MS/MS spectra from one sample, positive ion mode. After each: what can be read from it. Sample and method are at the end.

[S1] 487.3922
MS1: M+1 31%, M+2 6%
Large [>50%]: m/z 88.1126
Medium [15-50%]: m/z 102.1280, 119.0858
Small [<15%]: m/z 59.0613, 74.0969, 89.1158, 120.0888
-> By mass alone: 119.0858 C9H11+, 102.1280 C6H16N+, 88.1126 C5H14N+. Tentative formulas, best first: C27H55N2O3S+ 0.48; C30H51N2O3+ 0.10. tR 897 s. CE 40.

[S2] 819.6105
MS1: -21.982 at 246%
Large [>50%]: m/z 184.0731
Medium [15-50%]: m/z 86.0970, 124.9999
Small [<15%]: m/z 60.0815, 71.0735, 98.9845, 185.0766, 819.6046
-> Probably PC O-40:7, C48H84NO7P, as [M+H]+. What was isolated is the M+1 isotope of that ion. Confidence 0.85. tR 604 s. CE 40.

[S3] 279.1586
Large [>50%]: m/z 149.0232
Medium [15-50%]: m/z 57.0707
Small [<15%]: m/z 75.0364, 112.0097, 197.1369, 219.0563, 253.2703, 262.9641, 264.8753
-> Tentative formulas, best first: C16H23O4+ 0.66. The first would be C16H22O4 as [M+H]+. Assuming C16H23O4+: peaks explained: 149.0232 C8H5O3+, 57.0707 C4H9+. tR 512 s. CE 40.

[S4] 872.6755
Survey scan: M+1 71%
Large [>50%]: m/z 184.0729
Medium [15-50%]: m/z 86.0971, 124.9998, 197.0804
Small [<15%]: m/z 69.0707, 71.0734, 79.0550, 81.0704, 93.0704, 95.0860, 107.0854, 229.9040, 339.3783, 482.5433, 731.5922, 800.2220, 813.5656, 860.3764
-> By mass alone: 95.0860 C7H11+, 93.0704 C7H9+, 86.0971 C5H12N+, 81.0704 C6H9+, 69.0707 C5H9+. tR 788 s. CE 40.

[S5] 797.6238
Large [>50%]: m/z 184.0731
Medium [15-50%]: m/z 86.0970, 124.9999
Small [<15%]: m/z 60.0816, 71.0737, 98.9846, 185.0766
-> By mass alone: 86.0970 C5H12N+, 60.0816 C3H10N+. The spectrum may be mixed. tR 616 s. CE 40.

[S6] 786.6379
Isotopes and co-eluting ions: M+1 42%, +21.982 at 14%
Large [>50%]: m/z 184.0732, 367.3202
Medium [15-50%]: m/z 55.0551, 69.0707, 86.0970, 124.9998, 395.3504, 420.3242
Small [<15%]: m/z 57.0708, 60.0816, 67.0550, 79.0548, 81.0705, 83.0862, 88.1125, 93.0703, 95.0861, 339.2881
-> The ion is C45H89NO7P+. Likely class: Glycerophospholipids. A better scan would help confirm this. Confidence 0.96. tR 866 s. CE 40.
Assigned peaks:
- 55.0551 = C4H7+
- 57.0708 = C4H9+
- 60.0816 = C3H10N+
- 67.0550 = C5H7+
- 69.0707 = C5H9+
- 79.0548 = C6H7+
- 81.0705 = C6H9+
- 83.0862 = C6H11+
- 86.0970 = C5H12N+
- 88.1125 = C5H14N+
- 93.0703 = C7H9+
- 95.0861 = C7H11+
- 124.9998 = C2H6O4P+
- 184.0732 = C5H15NO4P+
- 367.3202 = C23H43O3+
- 420.3242 = C22H47NO4P+

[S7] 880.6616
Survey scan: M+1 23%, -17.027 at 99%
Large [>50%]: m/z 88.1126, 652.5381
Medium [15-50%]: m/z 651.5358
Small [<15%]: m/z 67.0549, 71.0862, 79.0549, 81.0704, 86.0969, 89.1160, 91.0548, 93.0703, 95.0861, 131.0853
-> By mass alone: 95.0861 C7H11+, 91.0548 C7H7+, 88.1126 C5H14N+, 81.0704 C6H9+, 79.0549 C6H7+, 67.0549 C5H7+. tR 538 s. CE 40.

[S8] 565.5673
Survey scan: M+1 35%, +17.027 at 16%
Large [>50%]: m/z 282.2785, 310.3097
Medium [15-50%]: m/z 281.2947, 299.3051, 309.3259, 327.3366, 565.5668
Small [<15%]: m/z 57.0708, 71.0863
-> [M+H]+ of C36H72N2O2; probably N-[2-(hexadecanoylamino)ethyl]octadecanamide, CCCCCCCCCCCCCCCCCC(=O)NCCNC(=O)CCCCCCCCCCCCCCC or a near isomer. Confidence 0.73. tR 842 s. CE 40.
Structure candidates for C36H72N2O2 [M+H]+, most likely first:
- N-[2-(hexadecanoylamino)ethyl]octadecanamide, CCCCCCCCCCCCCCCCCC(=O)NCCNC(=O)CCCCCCCCCCCCCCC: 73%
- something else: 27%
Assigned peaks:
- 57.0708 = C4H9+
- 281.2947 = C18H37N2+
- 282.2785 = C18H36NO+
- 299.3051 = C18H39N2O+
- 309.3259 = C20H41N2+
- 310.3097 = C20H40NO+
- 327.3366 = C20H43N2O+
- 565.5668 = precursor

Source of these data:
Sample origin: Mus musculus
Instrument: Thermo Q Exactive Plus Orbitrap
Genotype: Fgf21 floxed control (wild type)
Method: positive ion mode, reversed phase C18
Time: 3 days post-surgery
Material: heart
Treatment: transverse aortic constriction
This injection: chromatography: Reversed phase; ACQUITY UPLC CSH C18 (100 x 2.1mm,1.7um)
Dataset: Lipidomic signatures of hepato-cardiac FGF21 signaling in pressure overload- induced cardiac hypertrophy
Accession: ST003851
